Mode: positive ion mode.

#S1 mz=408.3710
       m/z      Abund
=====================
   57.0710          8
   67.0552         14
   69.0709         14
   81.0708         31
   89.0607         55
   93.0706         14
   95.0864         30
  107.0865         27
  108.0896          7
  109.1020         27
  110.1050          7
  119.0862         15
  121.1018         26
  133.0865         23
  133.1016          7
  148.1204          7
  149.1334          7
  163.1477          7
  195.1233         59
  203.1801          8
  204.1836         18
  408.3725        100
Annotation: Ion formula C30H47+; adduct and structure open. What was isolated is the M+1 isotope of that ion. Retention 458 s.

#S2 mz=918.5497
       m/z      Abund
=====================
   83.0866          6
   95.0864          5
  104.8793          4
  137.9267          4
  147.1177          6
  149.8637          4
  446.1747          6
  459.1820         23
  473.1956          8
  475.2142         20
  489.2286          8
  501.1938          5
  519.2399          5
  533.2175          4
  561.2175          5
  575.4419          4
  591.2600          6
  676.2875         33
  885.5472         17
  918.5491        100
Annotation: Small ions: 147.1177 C11H15+, 95.0864 C7H11+. No confident formula. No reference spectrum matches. Retention 467 s.

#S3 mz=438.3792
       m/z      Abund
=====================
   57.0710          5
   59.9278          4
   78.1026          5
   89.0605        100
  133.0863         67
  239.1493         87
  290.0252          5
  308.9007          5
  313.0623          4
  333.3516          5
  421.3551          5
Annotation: Likely formula C23H48O6 ([M+NH4]+, ion C23H52NO6+). Likely class: Organooxygen compounds. Retention 470 s.
Fragment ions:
  57.0710 C4H9+
  239.1493 C10H23O6+
  421.3551 C23H49O6+
Chance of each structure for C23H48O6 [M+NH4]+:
  2-[2-[2-[2-(2-tridecoxyethoxy)ethoxy]ethoxy]ethoxy]ethanol, CCCCCCCCCCCCCOCCOCCOCCOCCOCCO: 0.13
  CCCCCCCCCCCC(C)OCCOCCOCCOCCOCCO (in silico): 0.08
  CCCCCCCC(CCCCC)OCCOCCOCCOCCOCCO: 0.03
  not listed: 0.76

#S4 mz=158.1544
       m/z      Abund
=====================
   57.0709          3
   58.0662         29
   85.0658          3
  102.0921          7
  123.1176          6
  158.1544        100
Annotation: [M+H]+ of C9H19NO, probably 2,2,6,6-Tetramethyl-4-piperidinol, CC1(C)CC(O)CC(C)(C)N1. Retention 459 s.
Fragment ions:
  57.0709 C4H9+
  58.0662 C3H8N+
  85.0658 C5H9O+
  102.0921 C5H12NO+
  123.1176 C9H15+
  158.1544 C9H20NO+ precursor
Chance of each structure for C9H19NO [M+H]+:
  2,2,6,6-Tetramethyl-4-piperidinol, CC1(C)CC(O)CC(C)(C)N1: 0.77
  not listed: 0.23

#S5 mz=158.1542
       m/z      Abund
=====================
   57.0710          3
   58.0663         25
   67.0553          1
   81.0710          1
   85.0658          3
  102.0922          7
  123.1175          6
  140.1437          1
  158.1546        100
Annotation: [M+H]+ of C9H19NO, probably 2,2,6,6-Tetramethyl-4-piperidinol, CC1(C)CC(O)CC(C)(C)N1. Retention 462 s.
Fragment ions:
  57.0710 C4H9+
  58.0663 C3H8N+
  81.0710 C6H9+
  85.0658 C5H9O+
  102.0922 C5H12NO+
  123.1175 C9H15+
  158.1546 C9H20NO+ precursor
Chance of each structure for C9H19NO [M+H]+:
  2,2,6,6-Tetramethyl-4-piperidinol, CC1(C)CC(O)CC(C)(C)N1: 0.77
  not listed: 0.23

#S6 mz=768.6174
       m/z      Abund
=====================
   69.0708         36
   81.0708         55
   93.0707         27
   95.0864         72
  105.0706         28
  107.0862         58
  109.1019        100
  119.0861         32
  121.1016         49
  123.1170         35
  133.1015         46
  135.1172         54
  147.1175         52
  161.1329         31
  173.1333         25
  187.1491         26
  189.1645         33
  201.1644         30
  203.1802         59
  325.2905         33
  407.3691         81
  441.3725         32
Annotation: Likely formula C48H78O6 ([M+NH4]+, ion C48H82NO6+). Retention 466 s.
Fragment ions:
  69.0708 C5H9+
  81.0708 C6H9+
  93.0707 C7H9+
  95.0864 C7H11+
  105.0706 C8H9+
  107.0862 C8H11+
  109.1019 C8H13+
  119.0861 C9H11+
  121.1016 C9H13+
  123.1170 C9H15+
  133.1015 C10H13+
  135.1172 C10H15+
  147.1175 C11H15+
  161.1329 C12H17+
  173.1333 C13H17+
  187.1491 C14H19+
  189.1645 C14H21+
  201.1644 C15H21+
  203.1802 C15H23+
  325.2905 C24H37+
  407.3691 C30H47+
  441.3725 C30H49O2+

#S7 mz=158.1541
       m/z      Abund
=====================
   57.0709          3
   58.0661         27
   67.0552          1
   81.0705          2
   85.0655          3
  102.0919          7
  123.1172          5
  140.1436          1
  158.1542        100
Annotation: [M+H]+ of C9H19NO, probably 2,2,6,6-Tetramethyl-4-piperidinol, CC1(C)CC(O)CC(C)(C)N1. Retention 464 s.
Fragment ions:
  57.0709 C4H9+
  58.0661 C3H8N+
  81.0705 C6H9+
  85.0655 C5H9O+
  102.0919 C5H12NO+
  123.1172 C9H15+
  158.1542 C9H20NO+ precursor
Chance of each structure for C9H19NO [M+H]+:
  2,2,6,6-Tetramethyl-4-piperidinol, CC1(C)CC(O)CC(C)(C)N1: 0.77
  not listed: 0.23

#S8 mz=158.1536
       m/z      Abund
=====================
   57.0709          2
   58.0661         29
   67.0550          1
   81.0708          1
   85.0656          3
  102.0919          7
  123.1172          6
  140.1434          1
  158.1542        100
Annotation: Tentatively 2,2,6,6-Tetramethyl-4-piperidinol, CC1(C)CC(O)CC(C)(C)N1 (C9H19NO, [M+H]+). Retention 469 s.
Fragment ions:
  57.0709 C4H9+
  58.0661 C3H8N+
  81.0708 C6H9+
  85.0656 C5H9O+
  102.0919 C5H12NO+
  123.1172 C9H15+
  158.1542 C9H20NO+ precursor
Chance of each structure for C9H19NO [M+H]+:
  2,2,6,6-Tetramethyl-4-piperidinol, CC1(C)CC(O)CC(C)(C)N1: 0.63
  2,2,5,6-tetramethylpiperidin-4-ol, CC1NC(C)(C)CC(O)C1C: 0.03
  not listed: 0.34

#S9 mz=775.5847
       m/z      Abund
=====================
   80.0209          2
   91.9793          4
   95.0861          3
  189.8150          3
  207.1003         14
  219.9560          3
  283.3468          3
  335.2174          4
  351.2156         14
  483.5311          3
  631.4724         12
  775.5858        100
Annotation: Ion formula probably C48H80NaO6+. Retention 463 s.
Fragment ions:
  95.0861 C7H11+
  207.1003 C10H16NaO3+
  351.2156 C18H32NaO5+
  631.4724 C40H64NaO4+
  775.5858 C48H80NaO6+ precursor

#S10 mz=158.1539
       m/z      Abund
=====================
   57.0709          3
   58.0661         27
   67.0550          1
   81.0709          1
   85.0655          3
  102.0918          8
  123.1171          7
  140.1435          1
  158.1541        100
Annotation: [M+H]+ of C9H19NO, probably 2,2,6,6-Tetramethyl-4-piperidinol, CC1(C)CC(O)CC(C)(C)N1. Retention 471 s.
Fragment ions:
  57.0709 C4H9+
  58.0661 C3H8N+
  81.0709 C6H9+
  85.0655 C5H9O+
  102.0918 C5H12NO+
  123.1171 C9H15+
  158.1541 C9H20NO+ precursor
Chance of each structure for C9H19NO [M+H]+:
  2,2,6,6-Tetramethyl-4-piperidinol, CC1(C)CC(O)CC(C)(C)N1: 0.77
  not listed: 0.23

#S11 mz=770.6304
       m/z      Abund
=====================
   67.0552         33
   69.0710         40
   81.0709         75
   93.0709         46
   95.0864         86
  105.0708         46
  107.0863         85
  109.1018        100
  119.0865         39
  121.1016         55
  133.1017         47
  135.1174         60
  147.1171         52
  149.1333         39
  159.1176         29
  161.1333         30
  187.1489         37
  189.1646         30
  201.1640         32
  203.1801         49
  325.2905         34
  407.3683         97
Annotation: Likely formula C48H80O6 ([M+NH4]+, ion C48H84NO6+). Retention 478 s.
Fragment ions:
  67.0552 C5H7+
  69.0710 C5H9+
  81.0709 C6H9+
  93.0709 C7H9+
  95.0864 C7H11+
  105.0708 C8H9+
  107.0863 C8H11+
  109.1018 C8H13+
  119.0865 C9H11+
  121.1016 C9H13+
  133.1017 C10H13+
  135.1174 C10H15+
  147.1171 C11H15+
  149.1333 C11H17+
  159.1176 C12H15+
  161.1333 C12H17+
  187.1489 C14H19+
  189.1646 C14H21+
  201.1640 C15H21+
  203.1801 C15H23+
  325.2905 C24H37+
  407.3683 C30H47+

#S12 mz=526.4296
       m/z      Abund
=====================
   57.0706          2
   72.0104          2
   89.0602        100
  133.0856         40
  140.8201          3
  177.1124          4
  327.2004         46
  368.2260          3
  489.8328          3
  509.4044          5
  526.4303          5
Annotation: Likely formula C27H56O8 ([M+NH4]+, ion C27H60NO8+). Likely class: Organooxygen compounds. This scan alone may not settle the call. Retention 469 s.

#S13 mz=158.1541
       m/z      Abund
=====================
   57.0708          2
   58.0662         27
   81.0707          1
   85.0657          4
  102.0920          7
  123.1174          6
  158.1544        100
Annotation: [M+H]+ of C9H19NO, probably 2,2,6,6-Tetramethyl-4-piperidinol, CC1(C)CC(O)CC(C)(C)N1. Retention 474 s.
Fragment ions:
  57.0708 C4H9+
  58.0662 C3H8N+
  85.0657 C5H9O+
  102.0920 C5H12NO+
  123.1174 C9H15+
  158.1544 C9H20NO+ precursor
Chance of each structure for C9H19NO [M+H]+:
  2,2,6,6-Tetramethyl-4-piperidinol, CC1(C)CC(O)CC(C)(C)N1: 0.77
  not listed: 0.23

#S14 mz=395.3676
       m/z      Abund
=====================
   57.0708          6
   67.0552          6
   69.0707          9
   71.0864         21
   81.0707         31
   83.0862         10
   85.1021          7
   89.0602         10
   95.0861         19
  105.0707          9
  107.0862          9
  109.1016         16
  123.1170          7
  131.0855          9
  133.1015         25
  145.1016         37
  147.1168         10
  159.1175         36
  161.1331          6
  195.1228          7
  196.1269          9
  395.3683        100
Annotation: Likely formula C29H50O2 ([M+H-2H2O]+, ion C29H47+). Likely class: Steroids and steroid derivatives. Retention 474 s.
Fragment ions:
  57.0708 C4H9+
  67.0552 C5H7+
  69.0707 C5H9+
  71.0864 C5H11+
  81.0707 C6H9+
  83.0862 C6H11+
  85.1021 C6H13+
  95.0861 C7H11+
  105.0707 C8H9+
  107.0862 C8H11+
  109.1016 C8H13+
  123.1170 C9H15+
  131.0855 C10H11+
  133.1015 C10H13+
  145.1016 C11H13+
  147.1168 C11H15+
  159.1175 C12H15+
  161.1331 C12H17+
  395.3683 C29H47+ precursor

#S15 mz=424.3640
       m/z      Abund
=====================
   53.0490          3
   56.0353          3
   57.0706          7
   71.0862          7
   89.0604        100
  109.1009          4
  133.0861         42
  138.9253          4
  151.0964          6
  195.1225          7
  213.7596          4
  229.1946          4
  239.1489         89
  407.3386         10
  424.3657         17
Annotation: [M+NH4]+ of C22H46O6; probably Laureth-5, CCCCCCCCCCCCOCCOCCOCCOCCOCCO or a near isomer. Likely class: Organooxygen compounds. Retention 472 s.
Fragment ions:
  57.0706 C4H9+
  71.0862 C5H11+
  151.0964 C6H15O4+
  195.1225 C8H19O5+
  239.1489 C10H23O6+
  407.3386 C22H47O6+
  424.3657 C22H50NO6+ precursor
Chance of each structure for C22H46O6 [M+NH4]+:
  Laureth-5, CCCCCCCCCCCCOCCOCCOCCOCCOCCO: 0.28
  CCCCCCCCCCC(C)OCCOCCOCCOCCOCCO: 0.17
  CCCCCCCCCC(CC)OCCOCCOCCOCCOCCO: 0.09
  CCCCCCCC(CCCC)OCCOCCOCCOCCOCCO: 0.04
  not listed: 0.42

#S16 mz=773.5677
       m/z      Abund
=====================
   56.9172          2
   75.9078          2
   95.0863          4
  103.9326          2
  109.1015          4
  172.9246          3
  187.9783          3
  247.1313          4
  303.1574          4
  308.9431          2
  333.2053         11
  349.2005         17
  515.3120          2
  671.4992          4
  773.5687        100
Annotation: Small ions: 109.1015 C8H13+, 95.0863 C7H11+. No confident formula. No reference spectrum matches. Retention 457 s.

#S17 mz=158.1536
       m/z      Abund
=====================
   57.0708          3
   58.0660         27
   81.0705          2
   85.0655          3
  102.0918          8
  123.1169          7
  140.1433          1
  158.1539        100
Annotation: [M+H]+ of C9H19NO, probably 2,2,6,6-Tetramethyl-4-piperidinol, CC1(C)CC(O)CC(C)(C)N1. Retention 479 s.
Fragment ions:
  57.0708 C4H9+
  58.0660 C3H8N+
  81.0705 C6H9+
  85.0655 C5H9O+
  102.0918 C5H12NO+
  123.1169 C9H15+
  158.1539 C9H20NO+ precursor
Chance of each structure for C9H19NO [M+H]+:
  2,2,6,6-Tetramethyl-4-piperidinol, CC1(C)CC(O)CC(C)(C)N1: 0.77
  not listed: 0.23

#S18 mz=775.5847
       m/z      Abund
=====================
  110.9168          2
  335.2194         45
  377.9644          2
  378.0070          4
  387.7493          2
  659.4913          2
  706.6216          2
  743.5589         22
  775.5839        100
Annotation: Ion formula probably C48H80NaO6+. Retention 476 s.
Fragment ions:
  335.2194 C18H32NaO4+
  743.5589 C47H76NaO5+
  775.5839 C48H80NaO6+ precursor

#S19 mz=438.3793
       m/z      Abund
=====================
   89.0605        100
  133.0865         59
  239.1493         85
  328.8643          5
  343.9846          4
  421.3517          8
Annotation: Likely formula C23H48O6 ([M+NH4]+, ion C23H52NO6+). Likely class: Organooxygen compounds. Retention 473 s.
Fragment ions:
  239.1493 C10H23O6+
Chance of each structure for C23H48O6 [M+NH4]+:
  2-[2-[2-[2-(2-tridecoxyethoxy)ethoxy]ethoxy]ethoxy]ethanol, CCCCCCCCCCCCCOCCOCCOCCOCCOCCO: 0.13
  CCCCCCCCCCCC(C)OCCOCCOCCOCCOCCO (in silico): 0.08
  CCCCCCCC(CCCCC)OCCOCCOCCOCCOCCO: 0.03
  not listed: 0.76

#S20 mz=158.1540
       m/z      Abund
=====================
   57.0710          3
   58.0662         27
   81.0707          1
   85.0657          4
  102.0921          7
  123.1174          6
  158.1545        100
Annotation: [M+H]+ of C9H19NO, probably 2,2,6,6-Tetramethyl-4-piperidinol, CC1(C)CC(O)CC(C)(C)N1. Retention 476 s.
Fragment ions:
  57.0710 C4H9+
  58.0662 C3H8N+
  81.0707 C6H9+
  85.0657 C5H9O+
  102.0921 C5H12NO+
  123.1174 C9H15+
  158.1545 C9H20NO+ precursor
Chance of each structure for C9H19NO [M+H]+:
  2,2,6,6-Tetramethyl-4-piperidinol, CC1(C)CC(O)CC(C)(C)N1: 0.77
  not listed: 0.23

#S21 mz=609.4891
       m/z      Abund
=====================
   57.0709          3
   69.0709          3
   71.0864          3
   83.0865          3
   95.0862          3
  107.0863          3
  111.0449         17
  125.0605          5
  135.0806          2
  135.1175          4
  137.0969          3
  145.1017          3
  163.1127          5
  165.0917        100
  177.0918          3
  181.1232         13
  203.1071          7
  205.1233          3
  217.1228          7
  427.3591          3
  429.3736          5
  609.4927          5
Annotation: Ion formula probably C40H65O4+. This scan alone may not settle the call. Retention 466 s.
Fragment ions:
  111.0449 C6H7O2+
  125.0605 C7H9O2+
  135.1175 C10H15+
  163.1127 C11H15O+
  165.0917 C10H13O2+
  181.1232 C11H17O2+
  203.1071 C13H15O2+
  217.1228 C14H17O2+
  429.3736 C29H49O2+
  609.4927 C40H65O4+ precursor

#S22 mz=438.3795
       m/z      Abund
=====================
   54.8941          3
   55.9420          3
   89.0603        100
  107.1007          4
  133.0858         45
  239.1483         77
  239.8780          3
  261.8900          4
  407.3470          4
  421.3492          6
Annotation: Likely formula C23H48O6 ([M+NH4]+, ion C23H52NO6+). This scan alone may not settle the call. Retention 478 s.
Chance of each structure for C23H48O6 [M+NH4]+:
  2-[2-[2-[2-(2-tridecoxyethoxy)ethoxy]ethoxy]ethoxy]ethanol, CCCCCCCCCCCCCOCCOCCOCCOCCOCCO: 0.17
  CCCCCCCCCCCC(C)OCCOCCOCCOCCOCCO (in silico): 0.09
  not listed: 0.74

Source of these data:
Source: Solanum melongena
MS platform: Q Exactive
Run details: extract: ethyl acetate (100%); material: leaves; method: Q Exactive, reverse phase C18, ESI positive
Project: sdiv ecometabolomics toydataset
Tags: ecometabolomics
